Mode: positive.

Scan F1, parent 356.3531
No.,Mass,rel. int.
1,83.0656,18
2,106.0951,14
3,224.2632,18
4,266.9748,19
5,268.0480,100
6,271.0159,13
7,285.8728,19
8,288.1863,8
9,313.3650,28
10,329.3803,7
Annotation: Ion formula probably C22H46NO2+. Some main peaks are unassigned, so the spectrum may be mixed. RT 25.7 min.

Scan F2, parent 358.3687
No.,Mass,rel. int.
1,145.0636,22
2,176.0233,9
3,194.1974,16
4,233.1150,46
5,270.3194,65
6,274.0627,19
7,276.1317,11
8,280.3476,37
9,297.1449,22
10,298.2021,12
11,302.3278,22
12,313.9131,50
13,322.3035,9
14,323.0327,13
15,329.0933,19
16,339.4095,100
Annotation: Ion formula probably C22H48NO2+. RT 25.7 min.

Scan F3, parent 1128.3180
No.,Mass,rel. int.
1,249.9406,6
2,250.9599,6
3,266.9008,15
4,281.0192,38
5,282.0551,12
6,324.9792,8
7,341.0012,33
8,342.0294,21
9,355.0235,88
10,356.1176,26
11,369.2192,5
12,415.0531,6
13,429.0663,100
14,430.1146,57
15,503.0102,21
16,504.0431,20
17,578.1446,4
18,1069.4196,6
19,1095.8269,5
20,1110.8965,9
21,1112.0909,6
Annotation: Reads as siloxane background ion. A better scan would help confirm this. (p = 0.93). RT 25.7 min.

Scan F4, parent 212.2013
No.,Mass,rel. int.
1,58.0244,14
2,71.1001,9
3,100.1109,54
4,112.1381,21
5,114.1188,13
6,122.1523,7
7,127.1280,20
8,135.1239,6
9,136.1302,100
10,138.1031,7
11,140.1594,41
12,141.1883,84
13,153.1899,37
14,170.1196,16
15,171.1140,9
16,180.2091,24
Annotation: Ion formula probably C13H26NO+. A better scan would help confirm this. Some main peaks are unassigned, so the spectrum may be mixed. RT 25.8 min.

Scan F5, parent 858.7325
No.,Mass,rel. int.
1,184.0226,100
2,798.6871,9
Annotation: Ion formula probably C50H101NO7P+. A better scan would help confirm this. RT 25.8 min.

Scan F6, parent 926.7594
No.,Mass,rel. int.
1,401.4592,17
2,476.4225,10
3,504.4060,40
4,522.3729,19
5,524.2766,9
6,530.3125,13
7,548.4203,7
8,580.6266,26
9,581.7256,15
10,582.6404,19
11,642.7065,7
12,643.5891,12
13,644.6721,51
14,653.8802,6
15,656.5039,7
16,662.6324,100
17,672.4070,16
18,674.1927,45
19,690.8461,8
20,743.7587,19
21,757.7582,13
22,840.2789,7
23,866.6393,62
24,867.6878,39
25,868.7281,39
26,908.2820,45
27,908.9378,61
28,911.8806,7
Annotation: Ion formula probably C54H105NO8P+. Another ion of the same compound would help confirm this. RT 25.9 min.

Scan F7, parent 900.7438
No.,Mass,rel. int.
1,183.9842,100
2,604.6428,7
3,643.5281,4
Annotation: Ion formula probably C52H103NO8P+. Some main peaks are unassigned, so the spectrum may be mixed. RT 25.9 min.

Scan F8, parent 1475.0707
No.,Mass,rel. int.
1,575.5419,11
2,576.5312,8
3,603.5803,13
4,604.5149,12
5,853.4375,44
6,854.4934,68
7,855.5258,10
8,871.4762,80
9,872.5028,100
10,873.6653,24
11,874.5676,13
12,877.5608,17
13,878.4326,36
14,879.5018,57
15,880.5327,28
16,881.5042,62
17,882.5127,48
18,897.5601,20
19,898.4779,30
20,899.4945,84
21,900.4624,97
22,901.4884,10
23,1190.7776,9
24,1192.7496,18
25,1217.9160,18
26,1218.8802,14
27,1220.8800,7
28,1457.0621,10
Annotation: Ion formula probably C81H154NO17P2+. A better scan would help confirm this. Some main peaks are unassigned, so the spectrum may be mixed. RT 26.0 min.

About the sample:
Species: Homo sapiens
Instrument: LTQ Orbitrap Velos
Preparation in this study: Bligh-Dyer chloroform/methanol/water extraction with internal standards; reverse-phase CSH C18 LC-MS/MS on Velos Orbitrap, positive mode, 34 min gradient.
Strain: HEK293T
Time: 48 h
Treatment: viral protein NSP2 plasmid
Material: cells
Dataset: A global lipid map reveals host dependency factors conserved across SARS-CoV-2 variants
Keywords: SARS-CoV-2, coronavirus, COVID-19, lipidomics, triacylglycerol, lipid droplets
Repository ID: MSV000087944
